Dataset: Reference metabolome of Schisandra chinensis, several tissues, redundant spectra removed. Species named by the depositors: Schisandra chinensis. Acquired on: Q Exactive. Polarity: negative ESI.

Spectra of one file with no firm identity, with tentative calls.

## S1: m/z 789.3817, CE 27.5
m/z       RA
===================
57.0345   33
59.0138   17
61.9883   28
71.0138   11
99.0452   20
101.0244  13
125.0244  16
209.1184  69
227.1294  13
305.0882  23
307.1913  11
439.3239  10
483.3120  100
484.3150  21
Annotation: By mass alone: 125.0244 C6H5O3-, 101.0244 C4H5O3-, 99.0452 C5H7O2-, 71.0138 C3H3O2-, 59.0138 C2H3O2-, 57.0345 C3H5O-. Formula: undetermined. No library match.

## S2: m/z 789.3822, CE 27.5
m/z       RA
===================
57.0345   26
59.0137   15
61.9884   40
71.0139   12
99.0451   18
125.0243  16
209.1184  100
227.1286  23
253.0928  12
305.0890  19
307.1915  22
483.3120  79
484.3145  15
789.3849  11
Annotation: By mass alone: 125.0243 C6H5O3-, 99.0451 C5H7O2-, 71.0139 C3H3O2-, 59.0137 C2H3O2-, 57.0345 C3H5O-. Formula: undetermined. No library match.

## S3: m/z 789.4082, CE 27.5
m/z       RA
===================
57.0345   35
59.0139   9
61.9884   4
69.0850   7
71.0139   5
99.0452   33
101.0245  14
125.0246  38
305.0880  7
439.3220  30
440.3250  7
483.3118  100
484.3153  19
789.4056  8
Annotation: By mass alone: 125.0246 C6H5O3-, 101.0245 C4H5O3-, 99.0452 C5H7O2-, 71.0139 C3H3O2-, 59.0139 C2H3O2-, 57.0345 C3H5O-. Formula: undetermined. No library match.

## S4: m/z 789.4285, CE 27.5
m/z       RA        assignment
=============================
59.0138   16        C2H3O2-
61.9884   26
68.9958   46
71.0138   52        C3H3O2-
112.9858  42
116.9287  22
171.1030  77        C9H15O3-
201.1138  25        C10H17O4-
207.1025  22        C12H15O3-
209.1184  100       C12H17O3-
211.1346  22        C12H19O3-
225.1133  45        C12H17O4-
253.0930  29        C9H17O8-
327.2178  98        C18H31O5-
Annotation: Ion formula probably C39H65O16-. (p = 0.81)

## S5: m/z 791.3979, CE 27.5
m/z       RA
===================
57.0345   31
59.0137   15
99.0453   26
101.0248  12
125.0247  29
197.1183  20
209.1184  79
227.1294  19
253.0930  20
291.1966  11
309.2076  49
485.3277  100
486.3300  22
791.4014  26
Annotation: By mass alone: 125.0247 C6H5O3-, 101.0248 C4H5O3-, 99.0453 C5H7O2-, 59.0137 C2H3O2-, 57.0345 C3H5O-. Formula: undetermined. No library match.

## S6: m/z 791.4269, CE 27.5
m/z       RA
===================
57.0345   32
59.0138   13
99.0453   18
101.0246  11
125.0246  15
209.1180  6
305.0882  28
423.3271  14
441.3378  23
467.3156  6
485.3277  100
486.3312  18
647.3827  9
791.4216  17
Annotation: By mass alone: 125.0246 C6H5O3-, 101.0246 C4H5O3-, 99.0453 C5H7O2-, 59.0138 C2H3O2-, 57.0345 C3H5O-. Formula: undetermined. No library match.

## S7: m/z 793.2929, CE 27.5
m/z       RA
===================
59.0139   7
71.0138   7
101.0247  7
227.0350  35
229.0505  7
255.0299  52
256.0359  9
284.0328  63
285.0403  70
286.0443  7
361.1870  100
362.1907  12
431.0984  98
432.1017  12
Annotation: By mass alone: 101.0247 C4H5O3-, 71.0138 C3H3O2-, 59.0139 C2H3O2-. Formula: undetermined. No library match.

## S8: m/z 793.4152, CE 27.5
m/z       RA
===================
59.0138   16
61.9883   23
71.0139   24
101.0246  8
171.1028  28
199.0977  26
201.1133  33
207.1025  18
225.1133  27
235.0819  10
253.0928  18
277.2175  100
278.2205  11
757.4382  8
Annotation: By mass alone: 171.1028 C9H15O3-, 101.0246 C4H5O3-, 71.0139 C3H3O2-, 59.0138 C2H3O2-. Formula: undetermined. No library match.
